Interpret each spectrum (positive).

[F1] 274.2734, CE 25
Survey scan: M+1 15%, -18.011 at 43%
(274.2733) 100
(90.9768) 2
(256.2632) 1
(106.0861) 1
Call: Composition C16H36NO2+; not identified further. Observed at 0.7 min.

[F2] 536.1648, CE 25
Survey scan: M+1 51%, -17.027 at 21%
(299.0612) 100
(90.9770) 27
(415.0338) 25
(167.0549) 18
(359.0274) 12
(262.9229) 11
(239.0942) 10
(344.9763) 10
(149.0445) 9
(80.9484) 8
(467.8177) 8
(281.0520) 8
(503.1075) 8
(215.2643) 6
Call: Likely siloxane background ion. Confidence 0.95. Observed at 0.7 min.

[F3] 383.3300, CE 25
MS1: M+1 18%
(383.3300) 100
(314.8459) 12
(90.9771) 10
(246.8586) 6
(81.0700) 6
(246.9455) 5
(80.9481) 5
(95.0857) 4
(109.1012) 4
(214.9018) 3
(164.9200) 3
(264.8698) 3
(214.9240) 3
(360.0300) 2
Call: Best ion formula, uncertain: C27H43O+. This spectrum alone may not be enough to confirm it. Observed at 0.7 min.

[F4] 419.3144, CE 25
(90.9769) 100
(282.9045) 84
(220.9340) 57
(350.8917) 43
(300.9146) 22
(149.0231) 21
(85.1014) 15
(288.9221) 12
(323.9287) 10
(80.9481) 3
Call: Composition C26H43O4+; not identified further. Much of the strong signal is not assigned to this ion. The spectrum may be mixed. Observed at 0.7 min.

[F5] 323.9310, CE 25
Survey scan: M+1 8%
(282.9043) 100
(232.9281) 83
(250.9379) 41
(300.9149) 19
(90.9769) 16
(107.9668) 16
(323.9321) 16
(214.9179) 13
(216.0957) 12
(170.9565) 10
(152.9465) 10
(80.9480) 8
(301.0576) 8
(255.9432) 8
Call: Likely inorganic or metal-containing ion. Confidence 0.80. Observed at 0.7 min.

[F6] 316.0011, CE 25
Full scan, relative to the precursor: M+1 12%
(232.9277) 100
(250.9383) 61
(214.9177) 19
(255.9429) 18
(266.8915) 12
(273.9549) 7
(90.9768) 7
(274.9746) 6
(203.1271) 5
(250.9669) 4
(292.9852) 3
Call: Likely inorganic or metal-containing ion. Confidence 0.80. Observed at 0.7 min.

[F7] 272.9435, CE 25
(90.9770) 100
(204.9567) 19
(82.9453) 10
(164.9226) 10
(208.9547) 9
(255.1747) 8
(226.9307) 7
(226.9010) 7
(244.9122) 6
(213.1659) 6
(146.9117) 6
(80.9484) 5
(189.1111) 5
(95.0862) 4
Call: Likely inorganic or metal-containing ion. Confidence 0.80. Observed at 0.8 min.

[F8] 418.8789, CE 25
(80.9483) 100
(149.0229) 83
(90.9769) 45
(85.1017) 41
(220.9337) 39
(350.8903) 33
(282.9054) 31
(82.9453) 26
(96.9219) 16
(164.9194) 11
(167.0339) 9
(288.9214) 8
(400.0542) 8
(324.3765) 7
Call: Likely inorganic or metal-containing ion. Confidence 0.65. The spectrum may be mixed. Observed at 0.8 min.

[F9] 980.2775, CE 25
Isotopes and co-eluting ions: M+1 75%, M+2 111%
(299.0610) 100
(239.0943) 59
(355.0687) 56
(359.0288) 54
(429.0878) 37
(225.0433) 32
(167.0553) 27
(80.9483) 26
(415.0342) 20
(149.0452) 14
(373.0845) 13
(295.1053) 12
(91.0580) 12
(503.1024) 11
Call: Likely siloxane background ion. Confidence 0.95. Observed at 0.8 min.

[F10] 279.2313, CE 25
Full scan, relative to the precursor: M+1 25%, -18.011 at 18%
(279.2308) 100 C18H31O2+ (precursor)
(149.0231) 65
(261.2206) 27 C18H29O+
(95.0858) 22 C7H11+
(81.0703) 19 C6H9+
(121.1012) 18 C9H13+
(243.2101) 14 C18H27+
(107.0856) 12 C8H11+
(109.1015) 12 C8H13+
(135.1169) 11 C10H15+
(149.0957) 10 C10H13O+
(135.0801) 9 C9H11O+
(93.0701) 9 C7H9+
(123.1170) 9 C9H15+
Call: Composition C18H31O2+; not identified further. Likely class: Fatty Acyls. Confidence 1.00. Observed at 0.8 min.

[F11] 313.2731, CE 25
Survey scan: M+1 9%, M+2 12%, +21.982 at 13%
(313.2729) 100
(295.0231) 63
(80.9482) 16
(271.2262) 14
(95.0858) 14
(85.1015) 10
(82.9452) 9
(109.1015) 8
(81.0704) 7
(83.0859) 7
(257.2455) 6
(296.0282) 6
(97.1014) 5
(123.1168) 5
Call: Best ion formula, uncertain: C19H37O3+. Observed at 0.8 min.

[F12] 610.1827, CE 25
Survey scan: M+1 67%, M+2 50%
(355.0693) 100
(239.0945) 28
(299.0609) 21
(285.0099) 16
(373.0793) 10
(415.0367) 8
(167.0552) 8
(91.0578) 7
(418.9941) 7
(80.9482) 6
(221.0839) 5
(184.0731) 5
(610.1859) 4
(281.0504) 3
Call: Likely siloxane background ion. Confidence 0.95. Observed at 0.8 min.

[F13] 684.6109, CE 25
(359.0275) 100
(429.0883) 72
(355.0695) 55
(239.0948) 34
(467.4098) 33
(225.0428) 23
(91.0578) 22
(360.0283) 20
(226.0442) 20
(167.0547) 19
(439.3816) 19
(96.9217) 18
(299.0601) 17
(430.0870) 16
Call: Likely siloxane background ion. Confidence 0.95. The spectrum may be mixed. Observed at 0.8 min.

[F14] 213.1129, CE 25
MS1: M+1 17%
(213.1129) 100 C12H13N4+ (precursor)
(197.0944) 41 C12H11N3+•
(196.0864) 12 C12H10N3+
(102.1279) 10
(88.0760) 6
(96.9220) 6
(177.0904) 3
(164.9946) 3
(88.1124) 3
(195.1357) 2
(195.0995) 2
(196.1688) 1
(177.1273) 1
(153.0908) 1
Call: C12H13N4+; most likely C12H12N4 as [M+H]+. No structure assigned. Confidence 0.83. Observed at 0.8 min.
Chance of each structure for C12H12N4 [M+H]+: carbazole-3,6,9-triamine, Nc1ccc2c(c1)c1cc(N)ccc1n2N, p=0.12; carbazole-2,7,9-triamine, Nc1ccc2c3ccc(N)cc3n(N)c2c1, p=0.10; 5,10-dihydrophenazine-2,8-diamine, Nc1ccc2c(c1)Nc1cc(N)ccc1N2, p=0.05; biphenylene-2,3,6,7-tetramine, Nc1cc2c(cc1N)-c1cc(N)c(N)cc1-2, p=0.05; something else, p=0.68

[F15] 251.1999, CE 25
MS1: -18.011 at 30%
(251.1998) 100 C16H27O2+ (precursor)
(237.0687) 29
(233.1894) 23 C16H25O+
(215.1789) 21 C16H23+
(207.0950) 12
(135.0802) 11 C9H11O+
(121.1012) 11 C9H13+
(95.0858) 10 C7H11+
(107.0857) 9 C8H11+
(81.0704) 9 C6H9+
(119.0855) 8 C9H11+
(133.1009) 8 C10H13+
(109.1012) 8 C8H13+
(93.0702) 8 C7H9+
Call: Composition C16H27O2+; not identified further. Confidence 1.00. Observed at 0.8 min.

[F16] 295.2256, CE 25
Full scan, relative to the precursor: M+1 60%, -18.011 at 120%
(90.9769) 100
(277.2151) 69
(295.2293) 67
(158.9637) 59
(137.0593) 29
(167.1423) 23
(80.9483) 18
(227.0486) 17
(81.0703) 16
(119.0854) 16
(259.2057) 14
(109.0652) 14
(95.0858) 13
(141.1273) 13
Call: Neutral losses: H2O to 277.2151, 2 H2O to 259.2057. Low-mass fragments fit 141.1273 C9H17O+, 119.0854 C9H11+, 109.0652 C7H9O+, 95.0858 C7H11+, 81.0703 C6H9+. Observed at 0.8 min.

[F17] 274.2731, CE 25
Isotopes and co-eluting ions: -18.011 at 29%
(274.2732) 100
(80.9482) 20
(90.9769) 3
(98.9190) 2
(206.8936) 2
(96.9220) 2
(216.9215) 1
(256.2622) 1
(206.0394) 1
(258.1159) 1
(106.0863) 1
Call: Best ion formula, uncertain: C16H36NO2+. Observed at 0.8 min.

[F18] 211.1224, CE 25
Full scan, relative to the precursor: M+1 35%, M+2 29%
(211.1222) 100 C14H15N2+ (precursor)
(169.0879) 2 C12H11N+•
(118.0651) 1 C8H8N+
(193.1702) 1
(119.0729) 1 C8H9N+•
(194.0963) 1 C14H12N+
(166.1586) 1
(184.1121) 1 C13H14N+
(151.0748) 1
Call: Best ion formula, uncertain: C14H15N2+. Confidence 0.65. Observed at 0.9 min.
Chance of each structure for C14H14N2 [M+H]+: 4-[(E)-2-(4-aminophenyl)ethenyl]aniline, Nc1ccc(C=Cc2ccc(N)cc2)cc1, p=0.42; something else, p=0.58

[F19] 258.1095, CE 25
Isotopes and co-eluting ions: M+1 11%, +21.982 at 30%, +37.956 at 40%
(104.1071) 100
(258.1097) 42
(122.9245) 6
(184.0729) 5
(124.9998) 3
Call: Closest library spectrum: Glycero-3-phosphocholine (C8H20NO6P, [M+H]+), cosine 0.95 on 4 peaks; too weak to name it. Candidate ion formulas, none certain: C8H21NO6P+ (80% of fragment height). Assuming C8H21NO6P+: fragments: 184.0729 C5H15NO4P+, 104.1071 C5H14NO+. Observed at 0.9 min.

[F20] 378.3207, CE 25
(378.3202) 100 C20H44NO5+ (precursor)
(272.2578) 16 C16H34NO2+
(316.2841) 8 C18H38NO3+
(242.0196) 6
(106.9507) 5
(174.9376) 3
(228.2316) 2 C14H30NO+
(242.9247) 1
(241.9963) 1
(180.0035) 1
(372.8817) 1
(226.0454) 1
Call: C20H44NO5+; most likely C20H43NO5 as [M+H]+. No structure assigned. Confidence 0.81. Observed at 0.9 min.
Chance of each structure for C20H43NO5 [M+H]+: CCCCCCCCCCN(CCOCCO)CCOCCOCCO, p=0.49; something else, p=0.51

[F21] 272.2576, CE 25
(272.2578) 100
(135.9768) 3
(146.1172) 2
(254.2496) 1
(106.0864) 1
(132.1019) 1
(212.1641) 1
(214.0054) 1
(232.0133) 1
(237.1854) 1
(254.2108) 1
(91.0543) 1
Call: Best ion formula, uncertain: C16H34NO2+. Observed at 1.0 min.

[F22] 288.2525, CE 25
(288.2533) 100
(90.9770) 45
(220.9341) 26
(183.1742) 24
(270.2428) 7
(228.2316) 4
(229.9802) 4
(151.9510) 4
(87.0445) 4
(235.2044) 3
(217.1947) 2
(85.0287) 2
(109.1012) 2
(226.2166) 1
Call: Best ion formula, uncertain: C16H34NO3+. Observed at 1.0 min.

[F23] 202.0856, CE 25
(160.0754) 100 C10H10NO+
(202.0865) 45 C12H12NO2+ (precursor)
(184.2057) 31
(170.0598) 7 C11H8NO+
(85.1015) 6
(185.0807) 6
Call: Best ion formula, uncertain: C12H12NO2+. Possibly formed in the source. Confidence 0.73. The spectrum may be mixed. Observed at 1.0 min.

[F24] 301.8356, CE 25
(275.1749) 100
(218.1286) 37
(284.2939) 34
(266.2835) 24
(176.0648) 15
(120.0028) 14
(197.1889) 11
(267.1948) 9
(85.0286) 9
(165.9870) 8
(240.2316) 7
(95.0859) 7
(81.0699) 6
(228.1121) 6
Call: Low-mass fragments fit 95.0859 C7H11+, 85.0286 C4H5O2+, 81.0699 C6H9+. Observed at 1.0 min.

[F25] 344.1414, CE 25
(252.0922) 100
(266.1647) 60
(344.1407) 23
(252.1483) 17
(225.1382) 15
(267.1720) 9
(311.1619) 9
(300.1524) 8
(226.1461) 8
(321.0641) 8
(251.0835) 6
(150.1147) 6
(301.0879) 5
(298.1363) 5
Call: Candidate ion formulas, none certain: C18H22N3O2S+ (60% of fragment height). If right, neutral C18H21N3O2S, [M+H]+. Assuming C18H22N3O2S+: assigned ions: 300.1524 C17H22N3S+, 266.1647 C17H20N3+, 225.1382 C15H17N2+. Observed at 1.0 min.

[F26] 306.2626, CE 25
(306.2629) 100 C16H36NO4+ (precursor)
(214.2160) 5 C13H28NO+
(244.2268) 4 C14H30NO2+
(258.2423) 2 C15H32NO2+
(176.0655) 2
(90.9770) 2
(200.2005) 2 C12H26NO+
(166.1069) 1 C6H16NO4+
(180.0027) 1
(289.2151) 1
(86.0603) 1 C4H8NO+
(288.2545) 1
(91.0546) 1 C7H7+
(288.1981) 1
Call: C16H36NO4+; most likely C16H35NO4 as [M+H]+. No structure assigned. This scan alone may not settle the call. Confidence 0.90. Observed at 1.0 min.
Chance of each structure for C16H35NO4 [M+H]+: 2-[2-[2-(2-hydroxyethoxy)ethyl-octylamino]ethoxy]ethanol, CCCCCCCCN(CCOCCO)CCOCCO, p=0.24; OCCCCCCCCCCN(CCO)CCOCCO (in silico), p=0.09; something else, p=0.67

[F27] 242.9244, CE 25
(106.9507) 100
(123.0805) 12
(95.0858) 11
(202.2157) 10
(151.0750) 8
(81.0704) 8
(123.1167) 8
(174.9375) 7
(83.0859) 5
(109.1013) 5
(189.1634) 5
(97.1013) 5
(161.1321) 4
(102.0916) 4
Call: Likely salt cluster ion: C3HO4F3Na2K+. Confidence 0.93. Observed at 1.0 min.

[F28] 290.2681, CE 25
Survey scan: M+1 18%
(290.2682) 100 C16H36NO3+ (precursor)
(228.2318) 14 C14H30NO+
(272.2581) 1 C16H34NO2+
(88.0760) 1
Call: C16H36NO3+; most likely C16H35NO3 as [M+H]+. No structure assigned. Confidence 0.81. Observed at 1.0 min.
Chance of each structure for C16H35NO3 [M+H]+: N,N-bis(2-hydroxyethyl)dodecan-1-amine oxide, CCCCCCCCCCCC[N+]([O-])(CCO)CCO, p=0.23; 2-[decyl-[2-(2-hydroxyethoxy)ethyl]amino]ethanol, CCCCCCCCCCN(CCO)CCOCCO, p=0.21; 1-[bis(2-hydroxyethyl)amino]dodecan-2-ol, CCCCCCCCCCC(O)CN(CCO)CCO, p=0.05; something else, p=0.51

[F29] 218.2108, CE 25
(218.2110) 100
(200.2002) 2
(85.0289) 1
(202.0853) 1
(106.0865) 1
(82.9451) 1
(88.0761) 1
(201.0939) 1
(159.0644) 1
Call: Composition C12H28NO2+; not identified further. Observed at 1.0 min.

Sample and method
Source: Homo sapiens
Mass spectrometer: ABI Sciex 6600 TripleTOF
Genotype: circLARP2 knockout
Material: Cultured cells
Strain: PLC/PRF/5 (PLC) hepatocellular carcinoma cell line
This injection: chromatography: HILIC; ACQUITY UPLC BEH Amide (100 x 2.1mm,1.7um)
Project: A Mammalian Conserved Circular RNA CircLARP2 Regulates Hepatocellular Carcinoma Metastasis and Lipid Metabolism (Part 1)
